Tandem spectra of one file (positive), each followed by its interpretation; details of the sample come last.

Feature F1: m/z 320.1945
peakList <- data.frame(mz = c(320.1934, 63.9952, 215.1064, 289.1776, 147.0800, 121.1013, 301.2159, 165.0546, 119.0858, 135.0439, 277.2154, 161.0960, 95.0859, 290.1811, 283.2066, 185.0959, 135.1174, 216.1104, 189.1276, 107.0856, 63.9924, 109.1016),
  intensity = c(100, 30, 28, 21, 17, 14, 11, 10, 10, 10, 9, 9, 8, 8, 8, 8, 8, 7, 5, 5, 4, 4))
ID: Ion formula probably C19H27O4+. What was isolated is the M+1 isotope of that ion. Estimated probability 0.65. tR 3.2 min.

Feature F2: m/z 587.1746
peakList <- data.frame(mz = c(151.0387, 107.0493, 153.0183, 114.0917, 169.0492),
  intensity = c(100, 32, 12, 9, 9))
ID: Low-mass fragments fit 114.0917 C6H12NO+, 107.0493 C7H7O+. tR 3.0 min.

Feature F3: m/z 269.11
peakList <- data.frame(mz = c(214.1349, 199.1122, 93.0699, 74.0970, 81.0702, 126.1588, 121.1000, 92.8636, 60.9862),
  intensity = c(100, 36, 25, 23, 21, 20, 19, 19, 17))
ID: Low-mass fragments fit 81.0702 C6H9+, 74.0970 C4H12N+. tR 4.0 min.

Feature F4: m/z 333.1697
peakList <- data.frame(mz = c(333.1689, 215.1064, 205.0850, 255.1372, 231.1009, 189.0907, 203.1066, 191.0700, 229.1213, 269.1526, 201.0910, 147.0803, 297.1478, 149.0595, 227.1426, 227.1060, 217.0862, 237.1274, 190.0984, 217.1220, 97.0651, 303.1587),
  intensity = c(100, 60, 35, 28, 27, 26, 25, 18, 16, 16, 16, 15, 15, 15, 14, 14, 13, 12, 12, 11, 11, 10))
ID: Low-mass fragments fit 97.0651 C6H9O+. tR 3.3 min.

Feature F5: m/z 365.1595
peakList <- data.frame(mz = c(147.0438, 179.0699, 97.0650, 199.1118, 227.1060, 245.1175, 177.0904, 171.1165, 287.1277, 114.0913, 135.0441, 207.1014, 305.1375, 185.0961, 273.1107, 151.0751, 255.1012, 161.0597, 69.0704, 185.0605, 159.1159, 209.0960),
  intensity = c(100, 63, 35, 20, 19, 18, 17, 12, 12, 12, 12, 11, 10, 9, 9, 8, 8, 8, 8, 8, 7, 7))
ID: Low-mass fragments fit 171.1165 C13H15+, 114.0913 C6H12NO+, 97.0650 C6H9O+, 69.0704 C5H9+. tR 3.0 min.

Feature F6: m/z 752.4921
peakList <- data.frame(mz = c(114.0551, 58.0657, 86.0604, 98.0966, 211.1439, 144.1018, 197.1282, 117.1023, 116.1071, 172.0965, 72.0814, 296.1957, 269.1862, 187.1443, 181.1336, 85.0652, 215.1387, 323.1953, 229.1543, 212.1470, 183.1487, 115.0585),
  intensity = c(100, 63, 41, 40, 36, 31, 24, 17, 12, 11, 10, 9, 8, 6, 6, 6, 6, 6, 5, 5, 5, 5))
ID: Low-mass fragments fit 144.1018 C7H14NO2+, 117.1023 C5H13N2O+, 116.1071 C6H14NO+, 114.0551 C5H8NO2+, 98.0966 C6H12N+, 86.0604 C4H8NO+, 85.0652 C5H9O+, 72.0814 C4H10N+, 58.0657 C3H8N+. tR 4.0 min.

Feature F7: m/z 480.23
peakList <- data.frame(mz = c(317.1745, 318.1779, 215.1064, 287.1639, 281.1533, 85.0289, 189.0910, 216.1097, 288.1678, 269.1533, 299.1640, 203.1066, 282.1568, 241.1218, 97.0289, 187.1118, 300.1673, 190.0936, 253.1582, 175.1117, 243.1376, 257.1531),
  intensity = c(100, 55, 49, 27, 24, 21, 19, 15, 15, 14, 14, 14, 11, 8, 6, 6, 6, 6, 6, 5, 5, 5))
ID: Likely formula C25H34O9 ([M+H]+, ion C25H35O9+). What was isolated is the M+1 isotope of that ion. Estimated probability 0.80. tR 3.2 min.

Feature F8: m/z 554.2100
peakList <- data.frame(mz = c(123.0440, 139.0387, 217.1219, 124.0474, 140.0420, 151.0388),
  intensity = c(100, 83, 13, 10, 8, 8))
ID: Ion formula probably C30H33O10+. What was isolated is the M+1 isotope of that ion. Estimated probability 0.77. tR 3.3 min.

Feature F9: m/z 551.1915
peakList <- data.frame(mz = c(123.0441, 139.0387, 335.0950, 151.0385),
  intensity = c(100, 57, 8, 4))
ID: Low-mass fragments fit 139.0387 C7H7O3+, 123.0441 C7H7O2+. tR 3.1 min.

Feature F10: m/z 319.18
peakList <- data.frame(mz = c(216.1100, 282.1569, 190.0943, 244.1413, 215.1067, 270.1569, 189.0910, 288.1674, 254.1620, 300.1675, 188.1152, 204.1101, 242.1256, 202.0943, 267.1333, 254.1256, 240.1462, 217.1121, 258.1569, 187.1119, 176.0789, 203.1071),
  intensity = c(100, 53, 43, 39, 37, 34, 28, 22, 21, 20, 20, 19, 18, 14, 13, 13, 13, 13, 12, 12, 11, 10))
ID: Not annotated. tR 3.7 min.

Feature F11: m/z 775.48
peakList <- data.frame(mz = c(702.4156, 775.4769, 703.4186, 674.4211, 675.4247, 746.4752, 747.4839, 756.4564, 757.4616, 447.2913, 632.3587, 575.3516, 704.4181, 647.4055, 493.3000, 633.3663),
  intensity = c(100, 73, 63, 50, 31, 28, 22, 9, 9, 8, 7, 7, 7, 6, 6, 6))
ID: Likely formula C37H65N7O9 ([M+Na]+, ion C37H65N7NaO9+). What was isolated is the M+1 isotope of that ion. Estimated probability 0.79. tR 4.0 min.

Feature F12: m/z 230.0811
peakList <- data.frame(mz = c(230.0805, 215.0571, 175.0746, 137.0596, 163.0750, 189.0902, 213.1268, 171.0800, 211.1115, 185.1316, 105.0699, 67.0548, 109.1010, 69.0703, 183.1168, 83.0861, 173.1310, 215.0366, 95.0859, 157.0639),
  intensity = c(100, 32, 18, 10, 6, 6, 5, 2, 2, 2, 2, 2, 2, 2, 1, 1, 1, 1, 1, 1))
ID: Low-mass fragments fit 105.0699 C8H9+, 67.0548 C5H7+. tR 3.5 min.

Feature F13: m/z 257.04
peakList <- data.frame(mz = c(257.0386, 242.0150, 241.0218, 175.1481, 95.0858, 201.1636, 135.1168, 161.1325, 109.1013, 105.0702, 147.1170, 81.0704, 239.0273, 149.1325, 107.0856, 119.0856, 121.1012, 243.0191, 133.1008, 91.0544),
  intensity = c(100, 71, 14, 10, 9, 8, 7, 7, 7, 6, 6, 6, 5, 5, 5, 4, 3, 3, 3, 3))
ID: Not annotated. tR 3.9 min.

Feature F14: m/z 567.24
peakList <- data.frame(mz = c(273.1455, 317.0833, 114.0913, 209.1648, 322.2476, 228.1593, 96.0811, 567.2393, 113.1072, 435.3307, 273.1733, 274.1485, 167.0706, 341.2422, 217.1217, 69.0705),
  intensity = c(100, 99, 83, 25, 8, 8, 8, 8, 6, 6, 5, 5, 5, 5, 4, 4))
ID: Low-mass fragments fit 167.0706 C9H11O3+, 114.0913 C6H12NO+, 113.1072 C6H13N2+, 96.0811 C6H10N+. tR 3.0 min.

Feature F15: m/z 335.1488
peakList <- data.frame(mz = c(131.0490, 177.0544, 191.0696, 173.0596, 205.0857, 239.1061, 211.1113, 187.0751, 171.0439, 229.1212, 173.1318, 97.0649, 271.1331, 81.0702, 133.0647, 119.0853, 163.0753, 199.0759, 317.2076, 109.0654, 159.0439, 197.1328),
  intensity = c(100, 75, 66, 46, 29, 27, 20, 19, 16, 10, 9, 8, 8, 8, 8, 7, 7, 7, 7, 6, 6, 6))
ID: Low-mass fragments fit 119.0853 C9H11+, 109.0654 C7H9O+, 97.0649 C6H9O+, 81.0702 C6H9+. tR 3.4 min.

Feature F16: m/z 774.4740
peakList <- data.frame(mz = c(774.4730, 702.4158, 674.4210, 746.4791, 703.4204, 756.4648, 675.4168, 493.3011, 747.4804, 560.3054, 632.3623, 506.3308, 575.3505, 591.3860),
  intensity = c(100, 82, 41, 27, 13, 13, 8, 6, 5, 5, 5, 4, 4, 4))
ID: No annotation. tR 4.0 min.

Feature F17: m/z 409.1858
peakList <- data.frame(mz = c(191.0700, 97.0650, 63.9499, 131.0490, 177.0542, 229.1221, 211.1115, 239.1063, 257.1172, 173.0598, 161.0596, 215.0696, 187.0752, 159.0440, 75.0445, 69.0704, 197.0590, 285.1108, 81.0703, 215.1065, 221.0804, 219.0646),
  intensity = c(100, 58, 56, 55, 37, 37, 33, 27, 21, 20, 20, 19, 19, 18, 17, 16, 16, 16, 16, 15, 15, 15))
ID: Low-mass fragments fit 97.0650 C6H9O+, 81.0703 C6H9+, 75.0445 C3H7O2+, 69.0704 C5H9+. tR 3.4 min.

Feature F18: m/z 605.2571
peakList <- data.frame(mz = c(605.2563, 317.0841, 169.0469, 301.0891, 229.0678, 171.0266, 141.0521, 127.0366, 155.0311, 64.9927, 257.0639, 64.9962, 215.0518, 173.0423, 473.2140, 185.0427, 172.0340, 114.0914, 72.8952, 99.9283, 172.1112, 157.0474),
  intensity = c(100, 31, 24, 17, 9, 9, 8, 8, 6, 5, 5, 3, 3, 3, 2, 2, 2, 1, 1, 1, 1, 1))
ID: Not annotated. tR 3.5 min.

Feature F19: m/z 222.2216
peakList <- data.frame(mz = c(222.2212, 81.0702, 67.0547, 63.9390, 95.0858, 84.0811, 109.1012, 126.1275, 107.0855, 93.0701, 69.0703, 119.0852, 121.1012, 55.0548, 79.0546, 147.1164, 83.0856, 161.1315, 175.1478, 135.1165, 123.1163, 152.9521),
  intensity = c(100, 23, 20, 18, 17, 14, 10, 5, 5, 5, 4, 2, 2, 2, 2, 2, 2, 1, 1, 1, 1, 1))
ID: Low-mass fragments fit 135.1165 C10H15+, 126.1275 C8H16N+, 121.1012 C9H13+, 109.1012 C8H13+, 107.0855 C8H11+, 95.0858 C7H11+, 93.0701 C7H9+, 84.0811 C5H10N+, 83.0856 C6H11+, 81.0702 C6H9+, 79.0546 C6H7+, 69.0703 C5H9+, 67.0547 C5H7+, 55.0548 C4H7+. tR 3.5 min.

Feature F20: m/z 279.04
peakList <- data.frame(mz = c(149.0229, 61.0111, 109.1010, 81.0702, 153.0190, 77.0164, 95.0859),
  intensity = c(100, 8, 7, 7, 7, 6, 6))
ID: Unassigned. tR 3.5 min.

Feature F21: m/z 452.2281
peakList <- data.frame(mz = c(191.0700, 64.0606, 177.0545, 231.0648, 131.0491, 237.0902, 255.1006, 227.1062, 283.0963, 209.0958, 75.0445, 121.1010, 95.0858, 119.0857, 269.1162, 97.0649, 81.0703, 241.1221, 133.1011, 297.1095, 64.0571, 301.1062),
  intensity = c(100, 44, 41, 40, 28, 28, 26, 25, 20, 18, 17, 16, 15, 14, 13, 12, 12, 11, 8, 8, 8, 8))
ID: Low-mass fragments fit 133.1011 C10H13+, 121.1010 C9H13+, 119.0857 C9H11+, 97.0649 C6H9O+, 95.0858 C7H11+, 81.0703 C6H9+, 75.0445 C3H7O2+. tR 4.1 min.

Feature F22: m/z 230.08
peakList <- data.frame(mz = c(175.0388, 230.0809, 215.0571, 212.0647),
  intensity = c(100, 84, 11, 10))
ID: No annotation. tR 3.9 min.

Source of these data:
Sample origin: Euphorbiaceae
Acquired on: Q-Exactive Plus
Preparation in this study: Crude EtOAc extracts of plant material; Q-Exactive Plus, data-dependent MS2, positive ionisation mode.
Extract: ethyl acetate
Method: Q-Exactive Plus, ddMS2, positive mode
Material: plant crude extract
Setting: New Caledonia
Title: New Caledonian Euphorbiaceae part1
Tags: euphorbiaceae, new-caledonia
